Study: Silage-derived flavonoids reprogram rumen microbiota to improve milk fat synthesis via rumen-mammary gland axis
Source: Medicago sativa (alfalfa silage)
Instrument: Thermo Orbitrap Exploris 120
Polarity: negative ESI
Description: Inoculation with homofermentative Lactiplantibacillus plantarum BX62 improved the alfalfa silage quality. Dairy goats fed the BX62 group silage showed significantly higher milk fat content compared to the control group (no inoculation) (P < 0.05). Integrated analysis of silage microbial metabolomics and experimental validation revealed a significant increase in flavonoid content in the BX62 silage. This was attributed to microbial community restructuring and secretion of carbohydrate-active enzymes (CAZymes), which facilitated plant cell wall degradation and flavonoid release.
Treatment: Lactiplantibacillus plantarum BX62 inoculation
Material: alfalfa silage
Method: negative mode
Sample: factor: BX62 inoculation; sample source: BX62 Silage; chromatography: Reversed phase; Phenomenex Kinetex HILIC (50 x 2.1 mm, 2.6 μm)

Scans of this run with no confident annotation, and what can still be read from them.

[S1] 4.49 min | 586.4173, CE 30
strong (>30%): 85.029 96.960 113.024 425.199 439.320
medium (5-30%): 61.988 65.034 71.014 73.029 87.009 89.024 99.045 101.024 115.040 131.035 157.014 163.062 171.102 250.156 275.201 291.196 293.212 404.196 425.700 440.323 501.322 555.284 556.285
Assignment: Small ions: 171.102 C9H15O3-, 157.014 C6H5O5-, 131.035 C5H7O4-, 113.024 C5H5O3-, 101.024 C4H5O3-, 99.045 C5H7O2-, 89.024 C3H5O3-, 87.009 C3H3O3-, 85.029 C4H5O2-, 73.029 C3H5O2-, 71.014 C3H3O2-. Commonly read as 113.024 (hexuronic acid or hexose fragment), 89.024 (lactate), though other structures fit. Formula: undetermined. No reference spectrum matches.

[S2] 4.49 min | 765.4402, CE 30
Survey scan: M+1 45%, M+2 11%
strong (>30%): 765.439 [precursor]
medium (5-30%): 113.024 [C5H5O3-]
weak (<5%): 85.029 [C4H5O2-] 85.051 89.024 [C3H5O3-] 95.014 [C5H3O2-] 99.008 [C4H3O3-] 101.024 [C4H5O3-] 131.034 [C5H7O4-] 157.014 [C6H5O5-] 457.367 [C30H49O3-] 615.388 [C36H55O8-] 633.398 [C36H57O9-]
Assignment: Tentatively Soyasaponin IV, CC1(C)CC(O)C2(C)CCC3(C)C(=CCC4C5(C)CCC(OC6OC(C(=O)O)C(O)C(O)C6OC6OCC(O)C(O)C6O)C(C)(CO)C5CCC43C)C2C1 or a related isomer (C41H66O13, [M-H]-).
Candidates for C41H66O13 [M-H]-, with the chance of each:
- 12% Soyasaponin IV, CC1(C)CC(O)C2(C)CCC3(C)C(=CCC4C5(C)CCC(OC6OC(C(=O)O)C(O)C(O)C6OC6OCC(O)C(O)C6O)C(C)(CO)C5CCC43C)C2C1
- 4% CC1(C)CC(O)C2(C)CCC3(C)C(=CCC4C5(C)CCC(OC6OC(C(=O)O)C(O)C(O)C6OC6OC(CO)C(O)C6O)C(C)(CO)C5CCC43C)C2C1
- 4% CC1(C)CCC2(C(=O)O)CCC3(C)C(CCC4C5(C)CCCC(C)(OC6OC(C(=O)O)C(OC7OC(CO)C(O)C7O)C(O)C6O)C5CCC43C)C2(C)C1
- 80% something else

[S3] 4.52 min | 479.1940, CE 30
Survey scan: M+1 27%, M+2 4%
strong (>30%): 479.193 [precursor]
medium (5-30%): 96.960 [HO4S-] 256.996 [C6H9O9S-]
weak (<5%): 59.014 395.138
Assignment: Likely formula C21H36O10S ([M-H]-, ion C21H35O10S-).

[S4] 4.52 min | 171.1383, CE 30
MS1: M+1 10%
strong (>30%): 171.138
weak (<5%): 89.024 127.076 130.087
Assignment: Ion formula probably C10H19O2-.

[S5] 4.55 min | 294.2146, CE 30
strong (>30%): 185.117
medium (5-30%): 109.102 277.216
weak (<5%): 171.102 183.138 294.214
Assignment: A weak lead: FA 18:3;O, C18H30O3, [M-H]-. The selected precursor is its M+1 isotope peak.

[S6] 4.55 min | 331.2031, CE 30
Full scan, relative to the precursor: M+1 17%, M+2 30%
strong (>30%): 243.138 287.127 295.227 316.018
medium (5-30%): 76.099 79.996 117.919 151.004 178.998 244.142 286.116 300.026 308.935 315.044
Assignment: Ion formula probably C18H32ClO3-.

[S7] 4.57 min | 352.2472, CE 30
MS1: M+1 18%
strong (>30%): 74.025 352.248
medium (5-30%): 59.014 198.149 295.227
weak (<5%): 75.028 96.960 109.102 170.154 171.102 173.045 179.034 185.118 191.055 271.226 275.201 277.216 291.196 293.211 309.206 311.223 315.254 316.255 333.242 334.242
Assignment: Formula candidates: C20H34NO4-, score 0.59. The first would be C20H35NO4 as [M-H]-. Assuming C20H34NO4-: fragments: 311.223 C18H31O4-, 295.227 C18H31O3-, 293.211 C18H29O3-, 198.149 C11H20NO2-, 74.025 C2H4NO2-, 59.014 C2H3O2-. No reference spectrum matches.

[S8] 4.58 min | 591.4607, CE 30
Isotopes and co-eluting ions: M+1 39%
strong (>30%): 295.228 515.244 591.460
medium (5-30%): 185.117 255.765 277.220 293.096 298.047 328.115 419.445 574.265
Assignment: Ion formula probably C36H63O6-.

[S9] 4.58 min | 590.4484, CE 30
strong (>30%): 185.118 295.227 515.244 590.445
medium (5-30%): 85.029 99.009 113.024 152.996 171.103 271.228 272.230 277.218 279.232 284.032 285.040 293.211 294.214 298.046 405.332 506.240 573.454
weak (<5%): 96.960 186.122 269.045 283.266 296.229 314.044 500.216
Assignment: Ion formula probably C36H61O6-. The selected precursor is its M+1 isotope peak.

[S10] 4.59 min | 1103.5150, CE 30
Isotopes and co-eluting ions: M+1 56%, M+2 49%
strong (>30%): 1067.537 [C54H83O21-] 1068.538
weak (<5%): 115.040 125.024 131.034 143.034 163.061 205.071 741.419 1049.529
Assignment: Tentatively Soyasaponin bg, CC1=C(O)C(=O)CC(OC2CC(C)(C)CC3C4=CCC5C6(C)CCC(OC7OC(C(=O)O)C(O)C(O)C7OC7OC(CO)C(O)C(O)C7OC7OC(C)C(O)C(O)C7O)C(C)(CO)C6CCC5(C)C4(C)CCC23C)O1 or a related isomer (C54H84O21, [M+Cl]-). Likely class: Prenol lipids. This ion alone may not settle the call.

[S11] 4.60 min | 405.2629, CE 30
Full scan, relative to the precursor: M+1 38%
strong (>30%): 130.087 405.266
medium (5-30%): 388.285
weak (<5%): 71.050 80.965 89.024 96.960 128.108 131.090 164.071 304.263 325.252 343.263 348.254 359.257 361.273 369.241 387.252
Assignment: Ion formula probably C24H37O5-. Some main peaks are unassigned, so the spectrum may be mixed.

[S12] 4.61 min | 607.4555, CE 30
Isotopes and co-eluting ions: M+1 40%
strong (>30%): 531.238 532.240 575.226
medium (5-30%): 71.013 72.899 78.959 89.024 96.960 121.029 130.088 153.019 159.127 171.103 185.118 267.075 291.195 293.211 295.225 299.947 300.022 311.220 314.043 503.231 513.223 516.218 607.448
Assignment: Ion formula probably C36H63O7-. This ion alone may not settle the call.

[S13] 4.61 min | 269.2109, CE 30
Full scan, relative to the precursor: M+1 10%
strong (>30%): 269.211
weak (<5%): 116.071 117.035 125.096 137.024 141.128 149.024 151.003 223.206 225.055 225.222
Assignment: Ion formula C16H29O3-; adduct and structure open.

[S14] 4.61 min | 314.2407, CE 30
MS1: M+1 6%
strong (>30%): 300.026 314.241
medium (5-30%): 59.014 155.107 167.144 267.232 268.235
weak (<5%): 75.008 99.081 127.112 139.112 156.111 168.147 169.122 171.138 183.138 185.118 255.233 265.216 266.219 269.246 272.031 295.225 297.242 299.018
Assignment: Ion formula C18H33O4-; adduct and structure open. The selected precursor is its M+1 isotope peak.

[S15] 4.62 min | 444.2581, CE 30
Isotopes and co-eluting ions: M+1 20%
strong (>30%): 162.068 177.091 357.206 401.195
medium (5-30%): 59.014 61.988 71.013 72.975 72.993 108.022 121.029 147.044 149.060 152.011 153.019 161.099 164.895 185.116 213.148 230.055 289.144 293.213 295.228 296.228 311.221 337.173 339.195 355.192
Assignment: Formula candidates: C22H38NO8-, score 0.73. Assuming C22H38NO8-: fragments: 311.221 C18H31O4-, 177.091 C11H13O2-, 153.019 C7H5O4-, 149.060 C9H9O2-, 147.044 C9H7O2-, 121.029 C7H5O2-, 72.993 C2HO3-, 71.013 C3H3O2-, 59.014 C2H3O2-. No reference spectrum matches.

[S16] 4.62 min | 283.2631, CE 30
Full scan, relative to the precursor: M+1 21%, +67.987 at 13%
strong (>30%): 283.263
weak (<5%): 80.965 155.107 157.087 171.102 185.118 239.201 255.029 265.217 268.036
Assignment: Likely formula C18H36O2 ([M-H]-, ion C18H35O2-).

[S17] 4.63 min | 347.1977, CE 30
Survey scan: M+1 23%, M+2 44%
strong (>30%): 125.024 [C6H5O3-] 293.211 [C18H29O3-]
medium (5-30%): 76.874 108.873 214.937 217.133 303.270 311.223 329.247
Assignment: A weak lead: FA 18:2;O2, C18H32O4, [M+Cl]-.

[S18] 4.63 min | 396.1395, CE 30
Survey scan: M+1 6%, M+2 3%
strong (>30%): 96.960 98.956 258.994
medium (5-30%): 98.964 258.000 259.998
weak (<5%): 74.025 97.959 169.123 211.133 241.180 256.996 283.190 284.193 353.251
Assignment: Ion formula C16H27O9S-; adduct and structure open. The selected precursor is its M+1 isotope peak.

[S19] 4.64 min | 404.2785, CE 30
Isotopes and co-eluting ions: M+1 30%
strong (>30%): 130.087 [C6H12NO2-] 404.280 [precursor]
medium (5-30%): 89.024 [C3H5O3-] 313.219
weak (<5%): 59.014 71.050 80.965 87.009 96.960 97.065 128.108 131.090 164.071 279.232 304.264 314.223 325.251 331.230 332.233 343.264 360.289 361.278 369.243 387.252
Assignment: Ion formula probably C24H38NO4-. Likely class: Carboxylic acids and derivatives.
